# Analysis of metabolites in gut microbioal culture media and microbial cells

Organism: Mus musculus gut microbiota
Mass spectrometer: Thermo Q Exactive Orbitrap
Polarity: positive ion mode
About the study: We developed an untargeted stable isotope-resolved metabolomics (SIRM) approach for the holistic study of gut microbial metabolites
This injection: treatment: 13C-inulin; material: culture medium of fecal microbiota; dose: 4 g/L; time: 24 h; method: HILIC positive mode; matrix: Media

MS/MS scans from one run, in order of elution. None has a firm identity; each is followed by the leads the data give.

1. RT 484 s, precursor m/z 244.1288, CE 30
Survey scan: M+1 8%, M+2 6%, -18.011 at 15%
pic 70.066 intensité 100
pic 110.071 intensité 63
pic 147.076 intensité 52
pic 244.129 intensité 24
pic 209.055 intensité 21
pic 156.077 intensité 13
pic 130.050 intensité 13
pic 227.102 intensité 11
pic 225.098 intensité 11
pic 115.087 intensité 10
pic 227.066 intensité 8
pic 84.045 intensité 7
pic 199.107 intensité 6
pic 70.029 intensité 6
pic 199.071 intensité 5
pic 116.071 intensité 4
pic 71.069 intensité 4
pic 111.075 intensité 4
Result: Tentatively Pro-Gln, NC(=O)CCC(NC(=O)C1CCCN1)C(=O)O or a related isomer (C10H17N3O4, [M+H]+). Class: Carboxylic acids and derivatives. Confidence 0.65.
Structure candidates for C10H17N3O4 [M+H]+, most likely first: Pro-Gln, NC(=O)CCC(NC(=O)C1CCCN1)C(=O)O (0.65); something else (0.35)
Fragment ions: 244.129 C10H18N3O4+ (precursor); 227.102 C10H15N2O4+; 199.107 C9H15N2O3+; 199.071 C8H11N2O4+; 156.077 C6H10N3O2+; 147.076 C5H11N2O3+; 130.050 C5H8NO3+; 116.071 C5H10NO2+; 115.087 C5H11N2O+; 110.071 C5H8N3+; 84.045 C4H6NO+; 70.066 C4H8N+; 70.029 C3H4NO+

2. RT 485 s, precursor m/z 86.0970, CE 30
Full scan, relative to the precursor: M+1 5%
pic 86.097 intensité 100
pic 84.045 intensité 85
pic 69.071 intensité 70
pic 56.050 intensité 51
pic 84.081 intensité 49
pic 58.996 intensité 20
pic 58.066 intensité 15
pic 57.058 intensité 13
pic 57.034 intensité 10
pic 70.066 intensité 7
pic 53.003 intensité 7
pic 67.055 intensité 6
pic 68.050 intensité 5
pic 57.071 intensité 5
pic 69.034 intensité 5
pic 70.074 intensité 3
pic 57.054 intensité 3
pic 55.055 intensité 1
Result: Likely formula C5H11N ([M+H]+, ion C5H12N+).

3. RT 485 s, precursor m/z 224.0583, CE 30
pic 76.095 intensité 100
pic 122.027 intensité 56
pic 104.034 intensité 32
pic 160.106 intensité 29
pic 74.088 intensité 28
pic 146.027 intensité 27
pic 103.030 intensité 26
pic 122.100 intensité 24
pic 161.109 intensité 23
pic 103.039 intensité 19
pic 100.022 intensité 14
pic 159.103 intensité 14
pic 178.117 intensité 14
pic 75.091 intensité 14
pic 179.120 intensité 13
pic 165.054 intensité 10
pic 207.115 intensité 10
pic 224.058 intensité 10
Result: Best ion formula, uncertain: C7H14NO5S+. This ion alone may not settle the call. Much of the strong signal is not assigned to this ion. The spectrum may be mixed.

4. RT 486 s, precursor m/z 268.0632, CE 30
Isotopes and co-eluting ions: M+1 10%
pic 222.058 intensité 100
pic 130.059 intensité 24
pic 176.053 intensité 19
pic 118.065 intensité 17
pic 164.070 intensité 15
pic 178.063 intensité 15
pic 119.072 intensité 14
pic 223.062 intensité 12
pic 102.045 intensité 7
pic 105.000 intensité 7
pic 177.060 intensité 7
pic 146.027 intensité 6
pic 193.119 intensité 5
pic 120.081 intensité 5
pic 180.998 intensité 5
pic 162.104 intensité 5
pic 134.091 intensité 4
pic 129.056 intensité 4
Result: Likely formula C12H13NO4S ([M+H]+, ion C12H14NO4S+). Class: Carboxylic acids and derivatives. Confidence 0.85.
Structure candidates for C12H13NO4S [M+H]+, most likely first: O=C(O)C1CSC(Cc2ccccc2)(C(=O)O)N1 (in silico) (0.17); O=C(O)C1CSC(C(C(=O)O)c2ccccc2)N1 (0.03); something else (0.80)
Fragment ions: 222.058 C11H12NO2S+; 178.063 C10H10O3+•; 176.053 C10H10NS+; 164.070 C9H10NO2+; 146.027 C5H8NO2S+; 120.081 C8H10N+; 118.065 C8H8N+; 105.000 C3H5O2S+

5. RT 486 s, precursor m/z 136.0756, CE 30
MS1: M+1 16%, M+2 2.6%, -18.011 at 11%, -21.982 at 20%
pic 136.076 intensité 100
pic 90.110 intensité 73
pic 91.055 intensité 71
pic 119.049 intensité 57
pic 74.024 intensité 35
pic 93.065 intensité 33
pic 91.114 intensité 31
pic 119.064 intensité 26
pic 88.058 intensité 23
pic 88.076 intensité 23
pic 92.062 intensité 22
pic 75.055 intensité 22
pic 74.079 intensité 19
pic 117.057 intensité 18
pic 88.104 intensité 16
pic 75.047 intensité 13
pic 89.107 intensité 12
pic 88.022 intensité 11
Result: Best ion formula, uncertain: C8H10NO+.

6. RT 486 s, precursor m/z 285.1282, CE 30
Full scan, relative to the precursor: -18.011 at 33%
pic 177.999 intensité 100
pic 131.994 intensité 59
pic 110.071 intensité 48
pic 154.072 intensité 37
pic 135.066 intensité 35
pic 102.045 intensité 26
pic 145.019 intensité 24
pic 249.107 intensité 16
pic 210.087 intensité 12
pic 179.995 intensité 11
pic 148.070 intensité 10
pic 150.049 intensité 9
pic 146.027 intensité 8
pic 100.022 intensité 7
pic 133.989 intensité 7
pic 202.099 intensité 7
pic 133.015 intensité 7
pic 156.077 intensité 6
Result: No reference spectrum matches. Formula: undetermined. Neutral losses: 2 H2O to 249.107. Low-mass fragments fit 156.077 C6H10N3O2+.

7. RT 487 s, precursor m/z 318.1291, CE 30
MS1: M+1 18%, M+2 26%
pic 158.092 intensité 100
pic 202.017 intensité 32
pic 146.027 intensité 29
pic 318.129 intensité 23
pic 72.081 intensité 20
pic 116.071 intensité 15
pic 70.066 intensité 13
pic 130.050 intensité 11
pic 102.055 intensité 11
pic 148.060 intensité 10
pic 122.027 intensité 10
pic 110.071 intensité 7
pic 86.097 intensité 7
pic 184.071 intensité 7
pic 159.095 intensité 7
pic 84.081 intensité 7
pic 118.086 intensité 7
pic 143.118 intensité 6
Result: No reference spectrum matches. Formula: undetermined. Low-mass fragments fit 158.092 C6H12N3O2+, 143.118 C7H15N2O+, 130.050 C5H8NO3+, 118.086 C5H12NO2+, 116.071 C5H10NO2+, 110.071 C5H8N3+, 102.055 C4H8NO2+, 86.097 C5H12N+, 84.081 C5H10N+, 72.081 C4H10N+, 70.066 C4H8N+.

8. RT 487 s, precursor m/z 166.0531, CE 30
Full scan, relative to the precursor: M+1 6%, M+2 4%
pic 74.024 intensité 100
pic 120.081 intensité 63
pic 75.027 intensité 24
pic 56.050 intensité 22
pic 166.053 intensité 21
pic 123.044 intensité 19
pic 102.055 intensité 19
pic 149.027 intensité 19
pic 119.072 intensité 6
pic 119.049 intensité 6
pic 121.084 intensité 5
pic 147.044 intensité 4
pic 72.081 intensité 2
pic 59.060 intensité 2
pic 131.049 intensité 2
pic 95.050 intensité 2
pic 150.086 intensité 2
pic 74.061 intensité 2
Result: Likely Methionine sulfoxide, C[S+]([O-])CCC(N)C(=O)O (C5H11NO3S, [M+H]+). Class: Carboxylic acids and derivatives. Confidence 0.75.
Structure candidates for C5H11NO3S [M+H]+, most likely first: Methionine sulfoxide, C[S+]([O-])CCC(N)C(=O)O (0.75); something else (0.25)
Fragment ions: 166.053 C5H12NO3S+ (precursor); 149.027 C5H9O3S+; 102.055 C4H8NO2+ (piece *CCC(N)C(=O)O); 74.024 C2H4NO2+; 56.050 C3H6N+

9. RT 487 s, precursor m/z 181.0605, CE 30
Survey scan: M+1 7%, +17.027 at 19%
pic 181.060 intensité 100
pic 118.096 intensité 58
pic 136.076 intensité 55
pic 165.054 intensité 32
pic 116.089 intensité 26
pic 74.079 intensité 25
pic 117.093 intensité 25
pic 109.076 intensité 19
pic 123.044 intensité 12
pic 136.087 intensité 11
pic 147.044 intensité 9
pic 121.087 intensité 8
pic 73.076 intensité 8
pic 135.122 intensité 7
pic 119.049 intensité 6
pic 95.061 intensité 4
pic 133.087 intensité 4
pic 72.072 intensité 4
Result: Best ion formula, uncertain: C8H9N2O3+. This ion alone may not settle the call. Much of the strong signal is not assigned to this ion.

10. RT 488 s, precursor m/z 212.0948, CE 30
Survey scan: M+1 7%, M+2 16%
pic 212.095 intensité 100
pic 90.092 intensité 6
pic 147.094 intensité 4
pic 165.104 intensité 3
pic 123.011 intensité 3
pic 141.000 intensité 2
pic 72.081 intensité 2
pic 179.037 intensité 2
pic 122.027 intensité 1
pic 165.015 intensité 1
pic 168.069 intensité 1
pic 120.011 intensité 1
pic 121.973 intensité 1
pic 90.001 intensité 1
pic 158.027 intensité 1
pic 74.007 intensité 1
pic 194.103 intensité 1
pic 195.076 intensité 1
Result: Composition C7H18NO4S+; not identified further.

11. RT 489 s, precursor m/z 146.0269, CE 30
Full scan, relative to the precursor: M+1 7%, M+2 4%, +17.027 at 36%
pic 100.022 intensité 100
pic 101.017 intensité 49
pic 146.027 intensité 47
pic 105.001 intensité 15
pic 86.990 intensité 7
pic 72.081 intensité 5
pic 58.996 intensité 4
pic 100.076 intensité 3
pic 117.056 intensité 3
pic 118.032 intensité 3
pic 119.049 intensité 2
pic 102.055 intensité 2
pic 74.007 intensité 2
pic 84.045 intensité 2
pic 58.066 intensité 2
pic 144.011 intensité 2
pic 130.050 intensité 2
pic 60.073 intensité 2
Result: Likely formula C5H7NO2S ([M+H]+, ion C5H8NO2S+). Class: Carboxylic acids and derivatives. Confidence 0.72.
Structure candidates, most likely first: 2-methyl-4,5-dihydro-1,3-thiazole-4-carboxylic acid, CC1=NC(C(=O)O)CS1 as [M+H]+ (0.15); N-acetyl-l-cysteine, CC(=O)NC(CS)C(=O)O as [M+H-H2O]+ (0.07); 2-(ethynylamino)-3-sulfanylpropanoic acid, C#CNC(CS)C(=O)O as [M+H]+ (0.04); 3,4-dihydro-2H-1,4-thiazine-3-carboxylic acid, O=C(O)C1CSC=CN1 as [M+H]+ (in silico) (0.03); something else (0.71)
Fragment ions: 146.027 C5H8NO2S+ (precursor); 105.001 C3H5O2S+; 100.022 C4H6NS+; 86.990 C3H3OS+

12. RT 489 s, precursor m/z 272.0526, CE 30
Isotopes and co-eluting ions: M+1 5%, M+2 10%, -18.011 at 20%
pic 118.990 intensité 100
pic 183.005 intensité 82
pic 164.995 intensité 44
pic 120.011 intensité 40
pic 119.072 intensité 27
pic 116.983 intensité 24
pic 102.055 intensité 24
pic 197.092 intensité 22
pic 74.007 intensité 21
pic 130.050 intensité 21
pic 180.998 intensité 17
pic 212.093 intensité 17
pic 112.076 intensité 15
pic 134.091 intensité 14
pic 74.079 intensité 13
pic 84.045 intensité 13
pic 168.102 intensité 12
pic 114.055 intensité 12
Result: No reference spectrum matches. Candidate ion formulas, none certain: C7H15NO8P+ (55% of fragment height); C9H15KNO6+ (59% of fragment height). Low-mass fragments fit 130.050 C5H8NO3+, 114.055 C5H8NO2+, 112.076 C6H10NO+, 102.055 C4H8NO2+, 84.045 C4H6NO+.

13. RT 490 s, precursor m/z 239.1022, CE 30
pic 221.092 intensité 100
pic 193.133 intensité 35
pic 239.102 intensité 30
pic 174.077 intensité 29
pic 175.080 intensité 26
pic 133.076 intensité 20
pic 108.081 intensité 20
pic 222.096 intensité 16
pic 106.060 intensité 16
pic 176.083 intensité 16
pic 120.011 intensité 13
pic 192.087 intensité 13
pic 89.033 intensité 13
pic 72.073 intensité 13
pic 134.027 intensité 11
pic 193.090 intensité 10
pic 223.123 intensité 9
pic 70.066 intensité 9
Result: Best ion formula, uncertain: C11H15N2O4+. The spectrum may be mixed.

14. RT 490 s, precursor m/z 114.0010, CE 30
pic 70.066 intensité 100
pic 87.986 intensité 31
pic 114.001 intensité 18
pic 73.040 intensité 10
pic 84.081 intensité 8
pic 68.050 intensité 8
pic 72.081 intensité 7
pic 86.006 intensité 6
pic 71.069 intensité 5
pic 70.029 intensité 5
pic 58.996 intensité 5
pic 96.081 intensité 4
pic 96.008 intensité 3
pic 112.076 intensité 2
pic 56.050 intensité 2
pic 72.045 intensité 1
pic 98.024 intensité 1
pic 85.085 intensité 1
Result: Composition C4H4NOS+; not identified further. Possibly formed in the source. Much of the strong signal is not assigned to this ion. The spectrum may be mixed.

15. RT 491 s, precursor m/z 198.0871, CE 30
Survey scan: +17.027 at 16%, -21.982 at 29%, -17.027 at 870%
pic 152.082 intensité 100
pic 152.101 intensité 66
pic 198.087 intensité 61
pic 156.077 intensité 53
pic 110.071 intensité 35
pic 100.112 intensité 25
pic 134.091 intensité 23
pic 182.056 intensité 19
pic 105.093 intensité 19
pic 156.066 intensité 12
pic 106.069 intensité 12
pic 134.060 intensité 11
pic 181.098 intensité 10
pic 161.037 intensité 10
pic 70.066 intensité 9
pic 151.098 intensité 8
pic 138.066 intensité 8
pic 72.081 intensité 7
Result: Tentatively N-Acetylhistidine, CC(=O)NC(Cc1cnc[nH]1)C(=O)O or a related isomer (C8H11N3O3, [M+H]+). Confidence 0.62.
Structure candidates for C8H11N3O3 [M+H]+, most likely first: N-Acetylhistidine, CC(=O)NC(Cc1cnc[nH]1)C(=O)O (0.26); something else (0.74)
Fragment ions: 198.087 C8H12N3O3+ (precursor); 182.056 C7H8N3O3+; 156.077 C6H10N3O2+; 156.066 C7H10NO3+; 152.082 C7H10N3O+; 138.066 C6H8N3O+; 110.071 C5H8N3+; 72.081 C4H10N+; 70.066 C4H8N+

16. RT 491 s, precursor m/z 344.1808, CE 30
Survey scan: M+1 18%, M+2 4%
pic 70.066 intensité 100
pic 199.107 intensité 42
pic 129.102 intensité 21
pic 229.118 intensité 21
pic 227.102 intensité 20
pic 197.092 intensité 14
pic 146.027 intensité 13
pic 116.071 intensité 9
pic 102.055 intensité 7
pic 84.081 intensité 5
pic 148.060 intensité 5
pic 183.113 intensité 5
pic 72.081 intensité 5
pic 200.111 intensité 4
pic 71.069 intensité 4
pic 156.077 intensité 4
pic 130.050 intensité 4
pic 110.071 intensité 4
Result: Likely Pro-Glu-Val, CC(C)C(NC(=O)C(CCC(=O)O)NC(=O)C1CCCN1)C(=O)O or a close isomer (C15H25N3O6, [M+H]+). Confidence 0.73.
Structure candidates for C15H25N3O6 [M+H]+, most likely first: Pro-Glu-Val, CC(C)C(NC(=O)C(CCC(=O)O)NC(=O)C1CCCN1)C(=O)O (0.73); something else (0.27)
Fragment ions: 229.118 C10H17N2O4+; 227.102 C10H15N2O4+; 199.107 C9H15N2O3+; 197.092 C9H13N2O3+; 183.113 C9H15N2O2+; 148.060 C5H10NO4+; 129.102 C6H13N2O+; 116.071 C5H10NO2+; 102.055 C4H8NO2+; 84.081 C5H10N+; 72.081 C4H10N+; 70.066 C4H8N+

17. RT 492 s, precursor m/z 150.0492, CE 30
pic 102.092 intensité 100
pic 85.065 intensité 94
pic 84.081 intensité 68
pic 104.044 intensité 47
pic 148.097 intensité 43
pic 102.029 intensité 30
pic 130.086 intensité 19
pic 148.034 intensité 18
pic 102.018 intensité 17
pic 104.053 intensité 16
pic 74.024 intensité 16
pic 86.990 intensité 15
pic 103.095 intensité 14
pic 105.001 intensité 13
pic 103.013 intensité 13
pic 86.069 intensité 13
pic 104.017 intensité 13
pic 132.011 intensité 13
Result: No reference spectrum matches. Formula: undetermined. Neutral losses: CH2O2 to 104.044. The spectrum may be mixed.

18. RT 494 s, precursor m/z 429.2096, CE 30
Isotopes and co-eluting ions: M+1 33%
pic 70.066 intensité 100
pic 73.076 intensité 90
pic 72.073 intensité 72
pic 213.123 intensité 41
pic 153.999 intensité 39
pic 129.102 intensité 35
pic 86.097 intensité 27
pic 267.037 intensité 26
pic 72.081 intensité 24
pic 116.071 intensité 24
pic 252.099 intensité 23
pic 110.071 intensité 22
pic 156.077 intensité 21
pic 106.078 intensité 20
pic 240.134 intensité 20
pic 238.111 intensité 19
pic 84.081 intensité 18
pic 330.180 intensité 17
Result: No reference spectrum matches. Formula: undetermined. Low-mass fragments fit 156.077 C6H10N3O2+, 129.102 C6H13N2O+, 116.071 C5H10NO2+, 110.071 C5H8N3+, 86.097 C5H12N+, 84.081 C5H10N+, 73.076 C3H9N2+, 72.081 C4H10N+, 70.066 C4H8N+.

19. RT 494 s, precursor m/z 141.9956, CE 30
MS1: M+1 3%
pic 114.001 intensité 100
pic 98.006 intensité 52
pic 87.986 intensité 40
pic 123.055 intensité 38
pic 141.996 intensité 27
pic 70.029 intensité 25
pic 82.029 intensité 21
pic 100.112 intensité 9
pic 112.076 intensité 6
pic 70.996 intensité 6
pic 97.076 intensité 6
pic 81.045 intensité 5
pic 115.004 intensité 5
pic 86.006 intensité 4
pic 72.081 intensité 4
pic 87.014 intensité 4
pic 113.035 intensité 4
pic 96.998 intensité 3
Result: Best ion formula, uncertain: C5H4NO2S+. Confidence 0.67.
Fragment ions: 141.996 C5H4NO2S+ (precursor); 114.001 C4H4NOS+; 98.006 C4H4NS+; 87.986 C2H2NOS+; 86.006 C3H4NS+; 82.029 C4H4NO+; 70.996 C3H3S+; 70.029 C3H4NO+

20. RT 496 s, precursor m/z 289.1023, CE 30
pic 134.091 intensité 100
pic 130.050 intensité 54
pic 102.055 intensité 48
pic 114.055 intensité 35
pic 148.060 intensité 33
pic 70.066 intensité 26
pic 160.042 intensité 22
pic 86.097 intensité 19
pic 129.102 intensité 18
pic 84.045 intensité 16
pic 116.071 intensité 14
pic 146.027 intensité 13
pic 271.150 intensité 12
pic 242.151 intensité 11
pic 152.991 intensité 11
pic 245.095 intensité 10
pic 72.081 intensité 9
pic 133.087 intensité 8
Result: Likely formula C11H16N2O7 ([M+H]+, ion C11H17N2O7+). Class: Carboxylic acids and derivatives. Confidence 0.75. The spectrum may be mixed.
Fragment ions: 148.060 C5H10NO4+; 130.050 C5H8NO3+; 129.102 C6H13N2O+; 116.071 C5H10NO2+; 114.055 C5H8NO2+; 102.055 C4H8NO2+; 86.097 C5H12N+; 84.045 C4H6NO+; 72.081 C4H10N+; 70.066 C4H8N+

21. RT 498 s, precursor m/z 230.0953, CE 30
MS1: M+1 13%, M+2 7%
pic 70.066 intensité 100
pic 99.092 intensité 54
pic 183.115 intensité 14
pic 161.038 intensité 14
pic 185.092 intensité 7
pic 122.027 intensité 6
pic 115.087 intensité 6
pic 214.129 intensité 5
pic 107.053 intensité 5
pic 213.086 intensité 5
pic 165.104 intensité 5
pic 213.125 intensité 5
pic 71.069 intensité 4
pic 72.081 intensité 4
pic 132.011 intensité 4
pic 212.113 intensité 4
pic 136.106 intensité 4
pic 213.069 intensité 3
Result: Best ion formula, uncertain: C9H16N3O2S+. Confidence 0.81.
Fragment ions: 161.038 C5H9N2O2S+; 122.027 C3H8NO2S+; 115.087 C5H11N2O+; 107.053 C4H11OS+; 99.092 C5H11N2+; 72.081 C4H10N+; 70.066 C4H8N+

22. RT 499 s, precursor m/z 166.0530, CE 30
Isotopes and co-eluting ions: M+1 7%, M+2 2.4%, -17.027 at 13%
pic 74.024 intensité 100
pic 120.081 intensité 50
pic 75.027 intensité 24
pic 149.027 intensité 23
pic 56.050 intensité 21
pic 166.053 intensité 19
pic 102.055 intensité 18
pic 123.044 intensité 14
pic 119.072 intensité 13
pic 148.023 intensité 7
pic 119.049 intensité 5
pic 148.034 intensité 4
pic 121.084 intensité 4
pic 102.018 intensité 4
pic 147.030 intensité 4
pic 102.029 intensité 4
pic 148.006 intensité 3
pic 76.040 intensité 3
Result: Likely Methionine sulfoxide, C[S+]([O-])CCC(N)C(=O)O (C5H11NO3S, [M+H]+). Confidence 0.73.
Structure candidates for C5H11NO3S [M+H]+, most likely first: Methionine sulfoxide, C[S+]([O-])CCC(N)C(=O)O (0.73); something else (0.27)
Fragment ions: 166.053 C5H12NO3S+ (precursor); 149.027 C5H9O3S+; 102.055 C4H8NO2+ (piece *CCC(N)C(=O)O); 74.024 C2H4NO2+; 56.050 C3H6N+

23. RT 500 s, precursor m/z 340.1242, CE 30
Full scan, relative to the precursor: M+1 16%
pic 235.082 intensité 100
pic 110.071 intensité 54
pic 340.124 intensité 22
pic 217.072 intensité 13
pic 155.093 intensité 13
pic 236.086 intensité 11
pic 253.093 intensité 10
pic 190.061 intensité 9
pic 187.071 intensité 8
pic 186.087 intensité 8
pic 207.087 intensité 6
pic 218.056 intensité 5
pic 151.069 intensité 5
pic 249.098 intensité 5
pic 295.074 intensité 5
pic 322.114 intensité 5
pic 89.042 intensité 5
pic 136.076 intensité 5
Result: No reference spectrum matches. Candidate ion formulas, none certain: C13H18N5O6+ (88% of fragment height). The first would be C13H17N5O6 as [M+H]+. Assuming C13H18N5O6+: peaks explained: 322.114 C13H16N5O5+, 253.093 C10H13N4O4+, 249.098 C11H13N4O3+, 235.082 C10H11N4O3+, 218.056 C10H8N3O3+, 190.061 C9H8N3O2+, 187.071 C7H11N2O4+, 186.087 C7H12N3O3+, 155.093 C6H11N4O+, 136.076 C8H10NO+, 110.071 C5H8N3+.

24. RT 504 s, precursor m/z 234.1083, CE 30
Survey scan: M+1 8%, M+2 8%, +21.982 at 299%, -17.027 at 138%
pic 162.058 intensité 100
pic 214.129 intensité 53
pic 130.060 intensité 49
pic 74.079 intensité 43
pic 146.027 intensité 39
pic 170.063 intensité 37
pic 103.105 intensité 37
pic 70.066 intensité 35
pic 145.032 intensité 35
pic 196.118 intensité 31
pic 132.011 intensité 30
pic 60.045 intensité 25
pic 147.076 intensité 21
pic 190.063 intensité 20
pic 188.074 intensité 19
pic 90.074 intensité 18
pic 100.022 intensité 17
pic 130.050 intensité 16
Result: Composition C8H16N3O5+; not identified further. This scan alone may not settle the call. Much of the strong signal is not assigned to this ion.

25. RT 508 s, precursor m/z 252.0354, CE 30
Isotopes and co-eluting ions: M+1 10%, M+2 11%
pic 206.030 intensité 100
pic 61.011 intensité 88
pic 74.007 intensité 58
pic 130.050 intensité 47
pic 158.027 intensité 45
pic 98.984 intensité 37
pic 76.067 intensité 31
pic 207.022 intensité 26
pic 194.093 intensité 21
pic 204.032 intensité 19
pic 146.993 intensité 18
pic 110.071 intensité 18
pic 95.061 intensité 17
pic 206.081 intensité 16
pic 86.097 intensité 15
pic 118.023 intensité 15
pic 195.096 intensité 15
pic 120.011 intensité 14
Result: Likely formula C8H13NO4S2 ([M+H]+, ion C8H14NO4S2+). Confidence 0.76.
Fragment ions: 206.030 C7H12NO2S2+; 204.032 C7H10NO4S+; 158.027 C6H8NO2S+; 146.993 C5H7OS2+; 130.050 C5H8NO3+; 120.011 C3H6NO2S+; 86.097 C5H12N+; 74.007 C2H4NS+; 61.011 C2H5S+
